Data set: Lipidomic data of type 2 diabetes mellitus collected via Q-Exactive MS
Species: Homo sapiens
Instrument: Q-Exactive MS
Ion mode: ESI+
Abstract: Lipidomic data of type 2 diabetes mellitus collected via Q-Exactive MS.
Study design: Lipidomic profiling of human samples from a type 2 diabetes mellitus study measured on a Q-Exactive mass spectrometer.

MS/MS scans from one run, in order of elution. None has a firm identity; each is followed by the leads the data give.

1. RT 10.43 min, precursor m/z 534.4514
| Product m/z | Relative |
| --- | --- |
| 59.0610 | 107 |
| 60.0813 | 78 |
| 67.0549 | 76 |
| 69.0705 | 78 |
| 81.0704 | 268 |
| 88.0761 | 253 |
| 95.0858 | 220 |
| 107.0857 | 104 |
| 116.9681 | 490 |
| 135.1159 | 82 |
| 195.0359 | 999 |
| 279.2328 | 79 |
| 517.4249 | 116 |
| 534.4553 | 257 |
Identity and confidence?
Ion formula probably C33H60NO4+.

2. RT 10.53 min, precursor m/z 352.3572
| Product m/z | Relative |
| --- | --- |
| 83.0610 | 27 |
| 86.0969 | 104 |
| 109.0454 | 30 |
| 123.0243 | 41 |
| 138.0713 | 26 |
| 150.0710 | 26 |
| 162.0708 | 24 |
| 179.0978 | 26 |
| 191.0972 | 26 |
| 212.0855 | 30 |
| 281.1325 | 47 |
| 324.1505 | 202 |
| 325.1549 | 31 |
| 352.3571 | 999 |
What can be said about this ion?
Low-mass fragments fit 86.0969 C5H12N+, 83.0610 C4H7N2+. Commonly read as 86.0969 (leucine or isoleucine immonium), though other structures fit.

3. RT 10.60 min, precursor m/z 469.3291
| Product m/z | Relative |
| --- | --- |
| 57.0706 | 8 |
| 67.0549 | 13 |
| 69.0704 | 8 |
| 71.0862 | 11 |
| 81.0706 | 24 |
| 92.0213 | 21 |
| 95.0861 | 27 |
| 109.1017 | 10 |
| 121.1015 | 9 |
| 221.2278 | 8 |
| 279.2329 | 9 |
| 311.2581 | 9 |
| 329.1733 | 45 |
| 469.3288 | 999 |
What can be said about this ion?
Likely formula C28H46O4 ([M+Na]+, ion C28H46NaO4+). Likely class: Benzene and substituted derivatives. This scan alone may not settle the call. Estimated probability 0.76.
Peaks: 57.0706 C4H9+ | 67.0549 C5H7+ | 69.0704 C5H9+ | 71.0862 C5H11+ | 81.0706 C6H9+ | 95.0861 C7H11+ | 109.1017 C8H13+ | 121.1015 C9H13+ | 221.2278 C16H29+ | 279.2329 C18H31O2+ | 329.1733 C18H26NaO4+ | 469.3288 precursor
Possible structures for C28H46O4 [M+Na]+ (probability): bis(2-propylheptyl) benzene-1,2-dicarboxylate, CCCCCC(CCC)COC(=O)c1ccccc1C(=O)OCC(CCC)CCCCC: 0.13 | Didecyl phthalate, CCCCCCCCCCOC(=O)c1ccccc1C(=O)OCCCCCCCCCC: 0.04 | bis(4-methyl-2-propylhexyl) benzene-1,2-dicarboxylate, CCCC(COC(=O)c1ccccc1C(=O)OCC(CCC)CC(C)CC)CC(C)CC: 0.04 | bis(2-ethyloctyl) benzene-1,2-dicarboxylate, CCCCCCC(CC)COC(=O)c1ccccc1C(=O)OCC(CC)CCCCCC: 0.04 | not listed: 0.75

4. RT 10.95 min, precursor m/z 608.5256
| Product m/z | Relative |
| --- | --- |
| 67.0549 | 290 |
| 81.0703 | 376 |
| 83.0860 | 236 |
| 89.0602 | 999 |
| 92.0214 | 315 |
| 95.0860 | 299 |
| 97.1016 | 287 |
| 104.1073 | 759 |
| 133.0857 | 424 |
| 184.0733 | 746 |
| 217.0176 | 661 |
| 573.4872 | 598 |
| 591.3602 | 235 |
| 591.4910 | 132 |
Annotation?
Low-mass fragments fit 104.1073 C5H14NO+, 97.1016 C7H13+, 95.0860 C7H11+, 89.0602 C4H9O2+, 83.0860 C6H11+, 81.0703 C6H9+, 67.0549 C5H7+. Commonly read as 104.1073 (choline), 89.0602 (polyethylene glycol unit), though other structures fit.

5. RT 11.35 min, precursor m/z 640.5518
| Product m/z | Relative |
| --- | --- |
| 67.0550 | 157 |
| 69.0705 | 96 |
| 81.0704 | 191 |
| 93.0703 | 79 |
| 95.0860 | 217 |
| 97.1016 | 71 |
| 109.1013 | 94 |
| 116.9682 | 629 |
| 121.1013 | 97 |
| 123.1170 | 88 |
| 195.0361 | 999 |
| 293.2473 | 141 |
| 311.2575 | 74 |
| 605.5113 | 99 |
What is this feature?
Low-mass fragments fit 123.1170 C9H15+, 121.1013 C9H13+, 109.1013 C8H13+, 97.1016 C7H13+, 95.0860 C7H11+, 93.0703 C7H9+, 81.0704 C6H9+, 69.0705 C5H9+, 67.0550 C5H7+.

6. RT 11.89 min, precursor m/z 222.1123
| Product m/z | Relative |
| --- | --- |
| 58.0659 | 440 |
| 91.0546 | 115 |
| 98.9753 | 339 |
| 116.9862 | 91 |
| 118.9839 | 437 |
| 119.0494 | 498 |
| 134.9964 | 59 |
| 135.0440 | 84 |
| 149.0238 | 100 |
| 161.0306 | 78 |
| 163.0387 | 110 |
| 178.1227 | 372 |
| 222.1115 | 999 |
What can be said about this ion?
Losses from the precursor: CO2 to 178.1227, C3H9N to 163.0387. Low-mass fragments fit 91.0546 C7H7+. Commonly read as 91.0546 (benzyl or tropylium), though other structures fit.

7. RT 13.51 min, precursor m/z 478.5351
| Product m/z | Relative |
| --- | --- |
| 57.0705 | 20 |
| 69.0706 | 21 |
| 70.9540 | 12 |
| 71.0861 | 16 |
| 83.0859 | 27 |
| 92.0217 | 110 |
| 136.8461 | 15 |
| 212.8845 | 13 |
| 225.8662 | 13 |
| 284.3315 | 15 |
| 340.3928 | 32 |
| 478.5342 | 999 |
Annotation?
Low-mass fragments fit 83.0859 C6H11+, 71.0861 C5H11+, 69.0706 C5H9+, 57.0705 C4H9+.

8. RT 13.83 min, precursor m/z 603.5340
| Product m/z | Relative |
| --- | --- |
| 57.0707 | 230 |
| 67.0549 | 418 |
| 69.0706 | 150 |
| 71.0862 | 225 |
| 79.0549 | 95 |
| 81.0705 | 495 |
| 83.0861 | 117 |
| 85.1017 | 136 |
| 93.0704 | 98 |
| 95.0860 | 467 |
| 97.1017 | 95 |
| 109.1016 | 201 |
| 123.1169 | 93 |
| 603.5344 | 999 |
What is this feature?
Likely formula C39H72O5 ([M+H-H2O]+, ion C39H71O4+). Estimated probability 0.90.
Peaks: 57.0707 C4H9+ | 67.0549 C5H7+ | 69.0706 C5H9+ | 71.0862 C5H11+ | 79.0549 C6H7+ | 81.0705 C6H9+ | 83.0861 C6H11+ | 85.1017 C6H13+ | 93.0704 C7H9+ | 95.0860 C7H11+ | 97.1017 C7H13+ | 109.1016 C8H13+ | 123.1169 C9H15+ | 603.5344 precursor

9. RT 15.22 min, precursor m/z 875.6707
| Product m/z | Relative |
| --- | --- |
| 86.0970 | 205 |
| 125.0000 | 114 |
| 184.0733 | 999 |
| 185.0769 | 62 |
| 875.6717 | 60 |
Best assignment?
Likely the lipid PC O-44:7 (C52H92NO7P, [M+H]+). What was isolated is the M+1 isotope of that ion. Estimated probability 0.85.

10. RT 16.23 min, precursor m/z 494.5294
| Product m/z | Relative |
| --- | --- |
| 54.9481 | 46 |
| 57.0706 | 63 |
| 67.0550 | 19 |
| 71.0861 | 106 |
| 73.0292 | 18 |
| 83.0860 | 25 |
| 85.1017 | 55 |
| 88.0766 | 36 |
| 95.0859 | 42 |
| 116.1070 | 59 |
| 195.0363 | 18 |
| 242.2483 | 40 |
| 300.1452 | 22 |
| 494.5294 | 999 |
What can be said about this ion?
Low-mass fragments fit 116.1070 C6H14NO+, 95.0859 C7H11+, 85.1017 C6H13+, 83.0860 C6H11+, 71.0861 C5H11+.

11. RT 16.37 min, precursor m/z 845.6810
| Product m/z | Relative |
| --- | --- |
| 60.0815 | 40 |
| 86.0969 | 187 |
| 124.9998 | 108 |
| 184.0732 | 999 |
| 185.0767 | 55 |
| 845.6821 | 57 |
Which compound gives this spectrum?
Likely the lipid PC 40:1 (C48H94NO8P, [M+H]+). What was isolated is the M+1 isotope of that ion. Estimated probability 0.77.

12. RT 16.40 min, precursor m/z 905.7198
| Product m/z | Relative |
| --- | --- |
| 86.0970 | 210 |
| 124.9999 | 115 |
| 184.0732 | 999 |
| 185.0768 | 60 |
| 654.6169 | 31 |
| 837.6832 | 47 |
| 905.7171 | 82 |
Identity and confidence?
Likely the lipid PC O-46:6 (C54H98NO7P, [M+H]+). What was isolated is the M+1 isotope of that ion. Estimated probability 0.77.

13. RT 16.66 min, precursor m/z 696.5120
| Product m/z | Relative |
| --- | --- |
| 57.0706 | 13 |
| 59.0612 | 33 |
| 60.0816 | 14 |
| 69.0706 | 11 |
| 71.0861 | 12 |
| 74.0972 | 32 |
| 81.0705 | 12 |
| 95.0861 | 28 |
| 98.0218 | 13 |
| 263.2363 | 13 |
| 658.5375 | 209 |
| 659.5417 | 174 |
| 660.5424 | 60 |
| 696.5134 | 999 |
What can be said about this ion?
Low-mass fragments fit 95.0861 C7H11+, 81.0705 C6H9+, 74.0972 C4H12N+, 71.0861 C5H11+, 69.0706 C5H9+, 57.0706 C4H9+.

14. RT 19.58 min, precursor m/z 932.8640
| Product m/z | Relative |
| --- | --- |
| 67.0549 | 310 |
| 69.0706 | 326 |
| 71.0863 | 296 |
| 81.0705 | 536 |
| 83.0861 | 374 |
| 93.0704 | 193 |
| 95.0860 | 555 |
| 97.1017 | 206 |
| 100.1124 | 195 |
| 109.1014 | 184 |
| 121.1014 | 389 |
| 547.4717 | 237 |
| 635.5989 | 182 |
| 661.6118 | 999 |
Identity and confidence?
The ion is C59H114NO6+. Likely class: Glycerolipids. Estimated probability 0.99.
Peaks: 67.0549 C5H7+ | 69.0706 C5H9+ | 71.0863 C5H11+ | 81.0705 C6H9+ | 83.0861 C6H11+ | 93.0704 C7H9+ | 95.0860 C7H11+ | 97.1017 C7H13+ | 109.1014 C8H13+ | 121.1014 C9H13+ | 635.5989 C41H79O4+

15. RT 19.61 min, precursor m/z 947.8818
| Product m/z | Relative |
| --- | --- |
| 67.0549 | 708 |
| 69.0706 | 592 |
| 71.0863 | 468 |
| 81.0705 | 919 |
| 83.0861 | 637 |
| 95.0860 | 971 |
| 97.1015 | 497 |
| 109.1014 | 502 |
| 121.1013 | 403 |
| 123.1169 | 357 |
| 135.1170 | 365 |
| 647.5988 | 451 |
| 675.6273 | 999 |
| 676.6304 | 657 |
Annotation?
The ion is C60H116NO6+. What was isolated is the M+1 isotope of that ion. Estimated probability 0.91.

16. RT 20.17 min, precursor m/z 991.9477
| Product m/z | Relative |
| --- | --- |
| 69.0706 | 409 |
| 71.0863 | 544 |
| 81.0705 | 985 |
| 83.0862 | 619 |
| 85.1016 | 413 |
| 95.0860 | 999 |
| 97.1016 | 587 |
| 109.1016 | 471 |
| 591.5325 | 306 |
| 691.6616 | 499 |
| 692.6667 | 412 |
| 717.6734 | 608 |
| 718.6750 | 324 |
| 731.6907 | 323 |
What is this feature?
The ion is C63H124NO6+. What was isolated is the M+1 isotope of that ion. Estimated probability 0.96.

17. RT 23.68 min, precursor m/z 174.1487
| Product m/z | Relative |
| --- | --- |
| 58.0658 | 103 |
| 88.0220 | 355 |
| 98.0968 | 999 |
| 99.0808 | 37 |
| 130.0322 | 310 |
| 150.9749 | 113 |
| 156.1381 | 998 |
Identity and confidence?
The ion is C9H20NO2+. Estimated probability 1.00.
Peaks: 58.0658 C3H8N+ | 98.0968 C6H12N+ (loss of C3H8O2) | 156.1381 C9H18NO+ (loss of H2O)
Possible structures for C9H21NO3 [M+H-H2O]+ (probability): Triisopropanolamine, CC(O)CN(CC(C)O)CC(C)O: 0.30 | not listed: 0.70
